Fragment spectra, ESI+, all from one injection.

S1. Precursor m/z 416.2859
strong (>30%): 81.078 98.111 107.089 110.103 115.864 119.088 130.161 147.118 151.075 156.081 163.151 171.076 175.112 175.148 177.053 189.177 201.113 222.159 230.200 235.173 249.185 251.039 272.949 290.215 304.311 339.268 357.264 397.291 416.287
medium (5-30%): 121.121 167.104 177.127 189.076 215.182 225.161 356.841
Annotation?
Ion formula probably C18H42NO9+. The call may need more than this one scan. Some main peaks are unassigned, so the spectrum may be mixed. Observed at 6.4 min.

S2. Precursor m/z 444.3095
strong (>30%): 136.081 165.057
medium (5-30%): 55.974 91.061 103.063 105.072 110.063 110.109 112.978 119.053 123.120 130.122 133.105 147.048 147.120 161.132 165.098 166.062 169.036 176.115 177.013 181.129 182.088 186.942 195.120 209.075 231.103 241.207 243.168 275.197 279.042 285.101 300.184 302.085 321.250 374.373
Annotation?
Tentatively the lipid FA 18:2 amide of tyrosine (C27H41NO4, [M+H]+). Some main peaks are unassigned, so the spectrum may be mixed. Observed at 7.8 min.

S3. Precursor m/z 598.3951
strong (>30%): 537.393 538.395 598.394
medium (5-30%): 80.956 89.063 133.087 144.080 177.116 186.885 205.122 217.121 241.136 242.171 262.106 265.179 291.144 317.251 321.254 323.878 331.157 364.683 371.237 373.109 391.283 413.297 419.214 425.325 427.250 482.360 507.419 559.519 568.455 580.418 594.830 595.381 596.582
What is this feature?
Low-mass fragments fit 144.080 C10H10N+, 133.087 C6H13O3+. Possible markers: 133.087 (polyethylene glycol unit). Observed at 9.7 min.

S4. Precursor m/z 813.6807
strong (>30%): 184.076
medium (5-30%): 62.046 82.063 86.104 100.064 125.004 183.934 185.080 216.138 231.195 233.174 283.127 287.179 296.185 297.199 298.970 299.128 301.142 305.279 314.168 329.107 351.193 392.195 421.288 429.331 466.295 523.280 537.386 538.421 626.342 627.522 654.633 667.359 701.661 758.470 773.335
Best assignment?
Likely formula C47H93N2O6P ([M+H]+, ion C47H94N2O6P+). (p = 0.75). Observed at 9.8 min.
Peak assignments: m/z 627.522 C36H72N2O4P+ | m/z 538.421 C28H61NO6P+ | m/z 305.279 C16H37N2O3+ | m/z 231.195 C13H27O3+ | m/z 216.138 C14H18NO+ | m/z 184.076 C12H10NO+

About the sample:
Organism: Mus musculus
MS platform: maXis
Preparation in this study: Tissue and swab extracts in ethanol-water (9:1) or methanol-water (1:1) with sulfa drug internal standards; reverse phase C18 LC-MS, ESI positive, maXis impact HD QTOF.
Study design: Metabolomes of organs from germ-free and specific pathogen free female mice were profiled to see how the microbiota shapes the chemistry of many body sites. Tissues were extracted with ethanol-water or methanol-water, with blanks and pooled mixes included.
Genotype: specific pathogen free
Method: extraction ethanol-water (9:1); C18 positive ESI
Health: healthy
Extract: ethanol-water (9:1)
Sex: female
Dataset: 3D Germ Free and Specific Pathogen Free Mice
Keywords: mouse
Repository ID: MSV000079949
